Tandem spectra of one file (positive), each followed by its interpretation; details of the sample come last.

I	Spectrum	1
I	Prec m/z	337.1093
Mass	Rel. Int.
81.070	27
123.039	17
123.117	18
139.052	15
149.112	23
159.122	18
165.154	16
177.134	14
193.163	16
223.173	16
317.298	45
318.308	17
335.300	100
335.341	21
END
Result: Tentative composition C18H18NaO5+. This scan alone may not settle the call. tR 473 s.

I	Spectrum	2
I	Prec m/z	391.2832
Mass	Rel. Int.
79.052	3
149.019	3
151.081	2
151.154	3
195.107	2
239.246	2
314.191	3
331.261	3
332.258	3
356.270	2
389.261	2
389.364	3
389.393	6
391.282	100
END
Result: Mass differences fit C2H4O2 to 331.261. Formula: undetermined. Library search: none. tR 472 s.

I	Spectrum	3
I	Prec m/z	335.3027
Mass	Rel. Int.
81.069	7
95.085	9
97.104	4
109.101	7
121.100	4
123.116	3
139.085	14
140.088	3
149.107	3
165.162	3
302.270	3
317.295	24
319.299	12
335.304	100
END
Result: Tentative composition C21H39N2O+. This scan alone may not settle the call. tR 471 s.
Fragment ions: 81.069 C6H9+; 95.085 C7H11+; 109.101 C8H13+; 121.100 C9H13+; 123.116 C9H15+; 139.085 C7H11N2O+; 149.107 C9H13N2+; 165.162 C12H21+; 317.295 C21H37N2+ (H2O lost); 335.304 precursor

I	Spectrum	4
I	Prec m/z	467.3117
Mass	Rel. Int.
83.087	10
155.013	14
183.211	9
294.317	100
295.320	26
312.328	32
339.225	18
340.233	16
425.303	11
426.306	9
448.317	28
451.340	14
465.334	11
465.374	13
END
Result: Mass differences fit C2H2O to 425.303. By mass alone: 83.087 C6H11+. Tentative formulas, best first: C25H43N2O6+ (62% of fragment height). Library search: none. tR 468 s.

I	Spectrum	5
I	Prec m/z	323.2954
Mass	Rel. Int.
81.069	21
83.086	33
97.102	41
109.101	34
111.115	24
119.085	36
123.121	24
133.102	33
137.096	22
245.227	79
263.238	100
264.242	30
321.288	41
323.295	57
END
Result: A weak lead: FA 18:2 ester of propanol, C21H38O2, [M+H]+. tR 446 s.
Fragment ions: 81.069 C6H9+; 83.086 C6H11+; 97.102 C7H13+; 109.101 C8H13+; 111.115 C8H15+; 119.085 C9H11+; 133.102 C10H13+; 137.096 C9H13O+; 245.227 C18H29+ (C3H10O2 lost); 263.238 C18H31O+ (C3H8O lost)

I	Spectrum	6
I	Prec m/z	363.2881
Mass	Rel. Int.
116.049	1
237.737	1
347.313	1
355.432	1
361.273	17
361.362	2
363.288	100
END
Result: Composition C21H40NaO3+; not identified further. Another ion of the same compound would help confirm this. tR 446 s.

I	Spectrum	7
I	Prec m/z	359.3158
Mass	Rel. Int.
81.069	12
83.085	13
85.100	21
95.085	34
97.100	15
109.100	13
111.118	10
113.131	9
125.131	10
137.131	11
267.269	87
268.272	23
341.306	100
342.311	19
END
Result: Likely the lipid MG 18:0 (C21H42O4, [M+H]+). tR 461 s.
Fragment ions: 81.069 C6H9+; 83.085 C6H11+; 85.100 C6H13+; 95.085 C7H11+; 97.100 C7H13+; 109.100 C8H13+; 111.118 C8H15+; 113.131 C8H17+; 137.131 C10H17+; 267.269 C18H35O+ (C3H8O3 lost); 341.306 C21H41O3+ (H2O lost)

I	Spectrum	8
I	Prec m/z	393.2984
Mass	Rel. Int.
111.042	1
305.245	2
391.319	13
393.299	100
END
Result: Tentative composition C22H42NaO4+. Another ion of the same compound would help confirm this. tR 460 s.

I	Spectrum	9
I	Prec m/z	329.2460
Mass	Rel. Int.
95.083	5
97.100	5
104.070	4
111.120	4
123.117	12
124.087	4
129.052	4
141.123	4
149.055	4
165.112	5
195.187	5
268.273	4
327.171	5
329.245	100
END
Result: Composition C20H34NaO2+; not identified further. Another ion of the same compound would help confirm this. tR 475 s.

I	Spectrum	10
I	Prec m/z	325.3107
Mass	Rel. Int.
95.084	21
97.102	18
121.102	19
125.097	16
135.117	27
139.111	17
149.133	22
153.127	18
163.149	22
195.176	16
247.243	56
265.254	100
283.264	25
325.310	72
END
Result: Ion C21H41O2+, likely [M+H]+ of C21H40O2; structure open. tR 466 s.
Fragment ions: 95.084 C7H11+; 97.102 C7H13+; 121.102 C9H13+; 125.097 C8H13O+; 135.117 C10H15+; 139.111 C9H15O+; 149.133 C11H17+; 153.127 C10H17O+; 163.149 C12H19+; 195.176 C13H23O+; 247.243 C18H31+ (C3H10O2 lost); 265.254 C18H33O+ (C3H8O lost); 283.264 C18H35O2+ (C3H6 lost); 325.310 precursor

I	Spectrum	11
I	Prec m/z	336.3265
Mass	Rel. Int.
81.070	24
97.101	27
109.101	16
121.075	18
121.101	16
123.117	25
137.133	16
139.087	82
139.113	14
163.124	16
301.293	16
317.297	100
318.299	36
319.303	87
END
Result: Composition C22H42NO+; not identified further. This scan alone may not settle the call. tR 470 s.
Fragment ions: 81.070 C6H9+; 97.101 C7H13+; 109.101 C8H13+; 121.101 C9H13+; 123.117 C9H15+; 137.133 C10H17+; 139.113 C9H15O+; 319.303 C22H39O+ (NH3 lost)

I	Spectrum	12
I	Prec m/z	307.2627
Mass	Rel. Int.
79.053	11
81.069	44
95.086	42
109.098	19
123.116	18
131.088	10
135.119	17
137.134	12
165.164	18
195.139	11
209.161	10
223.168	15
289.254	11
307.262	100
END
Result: Ion C20H35O2+, likely [M+H]+ of C20H34O2; structure open. tR 443 s.
Fragment ions: 79.053 C6H7+; 81.069 C6H9+; 95.086 C7H11+; 123.116 C9H15+; 137.134 C10H17+; 165.164 C12H21+; 195.139 C12H19O2+; 223.168 C14H23O2+ (C6H12 lost); 289.254 C20H33O+ (H2O lost); 307.262 precursor

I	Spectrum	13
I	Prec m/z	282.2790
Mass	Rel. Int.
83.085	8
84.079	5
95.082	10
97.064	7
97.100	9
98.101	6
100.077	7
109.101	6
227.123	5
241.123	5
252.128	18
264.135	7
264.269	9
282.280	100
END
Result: Tentative composition C18H36NO+. tR 469 s.

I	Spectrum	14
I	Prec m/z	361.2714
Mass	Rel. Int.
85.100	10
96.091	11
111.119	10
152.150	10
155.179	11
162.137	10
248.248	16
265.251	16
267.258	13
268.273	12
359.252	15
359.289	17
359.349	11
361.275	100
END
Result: Tentative composition C23H37O3+. This scan alone may not settle the call. tR 445 s.

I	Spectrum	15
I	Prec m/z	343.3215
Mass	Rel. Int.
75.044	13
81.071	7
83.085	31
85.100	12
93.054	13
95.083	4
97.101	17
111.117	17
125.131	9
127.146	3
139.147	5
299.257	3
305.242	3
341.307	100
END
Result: Composition C21H43O3+; not identified further. tR 454 s.
Fragment ions: 75.044 C3H7O2+; 81.071 C6H9+; 83.085 C6H11+; 85.100 C6H13+; 93.054 C3H9O3+; 97.101 C7H13+; 111.117 C8H15+; 139.147 C10H19+

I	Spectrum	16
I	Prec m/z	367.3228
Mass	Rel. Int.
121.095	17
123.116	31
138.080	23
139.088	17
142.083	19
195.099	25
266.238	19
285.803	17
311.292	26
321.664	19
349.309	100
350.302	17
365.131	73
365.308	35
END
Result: Tentative composition C23H43O3+. This scan alone may not settle the call. tR 474 s.

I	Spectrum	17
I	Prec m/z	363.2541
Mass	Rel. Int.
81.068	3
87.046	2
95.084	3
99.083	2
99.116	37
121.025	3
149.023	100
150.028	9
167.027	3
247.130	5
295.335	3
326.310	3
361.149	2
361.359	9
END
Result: [M+H]+ of C22H34O4; a weak lead is Diheptyl phthalate, CCCCCCCOC(=O)c1ccccc1C(=O)OCCCCCCC or something close to it. This scan alone may not settle the call. tR 465 s.
Fragment ions: 99.116 C7H15+; 149.023 C8H5O3+
Possible structures for C22H34O4 [M+H]+ (probability): Diheptyl phthalate, CCCCCCCOC(=O)c1ccccc1C(=O)OCCCCCCC, p=0.13; not listed, p=0.87

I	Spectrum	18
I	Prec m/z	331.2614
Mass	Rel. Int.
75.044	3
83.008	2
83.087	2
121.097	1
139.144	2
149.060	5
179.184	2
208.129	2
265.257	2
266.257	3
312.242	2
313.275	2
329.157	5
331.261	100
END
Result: Tentative composition C22H35O2+. This scan alone may not settle the call. tR 462 s.

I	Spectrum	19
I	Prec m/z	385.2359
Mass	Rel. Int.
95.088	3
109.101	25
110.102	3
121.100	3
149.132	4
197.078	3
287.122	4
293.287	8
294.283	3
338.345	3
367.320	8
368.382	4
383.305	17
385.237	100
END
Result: Formula: undetermined. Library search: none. tR 462 s.

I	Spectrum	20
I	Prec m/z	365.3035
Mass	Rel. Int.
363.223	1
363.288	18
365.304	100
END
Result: Tentative composition C21H42NaO3+. tR 451 s.

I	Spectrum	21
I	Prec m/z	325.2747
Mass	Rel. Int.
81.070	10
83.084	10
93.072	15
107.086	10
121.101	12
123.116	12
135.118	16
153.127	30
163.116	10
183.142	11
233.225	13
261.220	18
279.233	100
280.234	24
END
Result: A weak lead: FA 18:2;O ethyl ester, C20H36O3, [M+H]+. tR 443 s.
Fragment ions: 81.070 C6H9+; 93.072 C7H9+; 107.086 C8H11+; 121.101 C9H13+; 123.116 C9H15+; 135.118 C10H15+; 153.127 C10H17O+; 233.225 C17H29+ (C3H8O3 lost); 261.220 C18H29O+ (C2H8O2 lost); 279.233 C18H31O2+ (C2H6O lost)

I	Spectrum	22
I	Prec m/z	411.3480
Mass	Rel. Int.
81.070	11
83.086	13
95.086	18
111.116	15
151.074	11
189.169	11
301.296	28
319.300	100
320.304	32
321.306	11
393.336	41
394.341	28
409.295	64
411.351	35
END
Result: Ion C25H47O4+, likely [M+H]+ of C25H46O4; structure open. tR 467 s.
Fragment ions: 81.070 C6H9+; 83.086 C6H11+; 95.086 C7H11+; 111.116 C8H15+; 151.074 C9H11O2+; 319.300 C22H39O+ (C3H8O3 lost); 393.336 C25H45O3+ (H2O lost); 411.351 precursor

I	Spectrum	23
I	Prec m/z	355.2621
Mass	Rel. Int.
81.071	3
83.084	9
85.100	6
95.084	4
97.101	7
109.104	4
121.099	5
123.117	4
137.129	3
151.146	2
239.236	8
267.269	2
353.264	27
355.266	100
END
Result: By mass alone: 97.101 C7H13+, 85.100 C6H13+, 83.084 C6H11+, 81.071 C6H9+. Formula: undetermined. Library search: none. tR 454 s.

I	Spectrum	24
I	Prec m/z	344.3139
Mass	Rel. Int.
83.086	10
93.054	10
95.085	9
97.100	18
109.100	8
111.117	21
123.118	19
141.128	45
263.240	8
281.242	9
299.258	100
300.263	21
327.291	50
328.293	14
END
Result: Tentative composition C20H42NO3+. tR 457 s.
Fragment ions: 83.086 C6H11+; 93.054 C3H9O3+; 95.085 C7H11+; 97.100 C7H13+; 109.100 C8H13+; 111.117 C8H15+; 123.118 C9H15+; 141.128 C9H17O+; 263.240 C18H31O+ (C2H11NO2 lost); 299.258 C18H35O3+ (C2H7N lost); 327.291 C20H39O3+ (NH3 lost)

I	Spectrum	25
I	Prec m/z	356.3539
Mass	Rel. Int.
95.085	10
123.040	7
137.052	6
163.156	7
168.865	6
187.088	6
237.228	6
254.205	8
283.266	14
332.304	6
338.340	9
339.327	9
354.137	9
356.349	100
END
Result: Composition C22H46NO2+; not identified further. tR 476 s.

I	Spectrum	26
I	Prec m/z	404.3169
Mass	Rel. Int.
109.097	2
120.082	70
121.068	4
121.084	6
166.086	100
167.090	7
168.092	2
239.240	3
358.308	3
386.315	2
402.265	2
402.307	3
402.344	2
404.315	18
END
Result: [M+H]+ of C25H41NO3; probably Phe-C16:0, CCCCCCCCCCCCCCCC(=O)NC(Cc1ccccc1)C(=O)O or a near isomer. tR 445 s.
Fragment ions: 120.082 C8H10N+; 166.086 C9H12NO2+; 404.315 precursor
Possible structures for C25H41NO3 [M+H]+ (probability): Phe-C16:0, CCCCCCCCCCCCCCCC(=O)NC(Cc1ccccc1)C(=O)O, p=0.88; not listed, p=0.12

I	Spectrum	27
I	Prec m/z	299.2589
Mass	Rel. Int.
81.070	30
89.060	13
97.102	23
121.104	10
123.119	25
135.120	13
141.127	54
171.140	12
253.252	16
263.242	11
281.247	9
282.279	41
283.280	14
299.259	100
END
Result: Composition C18H35O3+; not identified further. tR 456 s.

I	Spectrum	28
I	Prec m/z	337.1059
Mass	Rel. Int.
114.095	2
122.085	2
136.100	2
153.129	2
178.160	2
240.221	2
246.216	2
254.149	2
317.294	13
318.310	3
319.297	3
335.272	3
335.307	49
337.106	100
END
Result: Composition C18H18NaO5+; not identified further. Another ion of the same compound would help confirm this. tR 469 s.

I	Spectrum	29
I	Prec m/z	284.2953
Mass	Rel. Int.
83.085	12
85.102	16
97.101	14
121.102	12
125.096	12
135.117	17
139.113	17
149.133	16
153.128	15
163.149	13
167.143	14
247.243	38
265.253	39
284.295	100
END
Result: Composition C18H38NO+; not identified further. tR 459 s.
Fragment ions: 83.085 C6H11+; 85.102 C6H13+; 97.101 C7H13+; 121.102 C9H13+; 125.096 C8H13O+; 135.117 C10H15+; 139.113 C9H15O+; 149.133 C11H17+; 153.128 C10H17O+; 284.295 precursor

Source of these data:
Organism or sample type: Homo sapiens
Instrument: impact
Extract: ethanol-water (9:1)
Clinical group: healthy
Material: feces
Method: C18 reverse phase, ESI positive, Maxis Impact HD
Time: day 2
Study: Malawi Legume Study
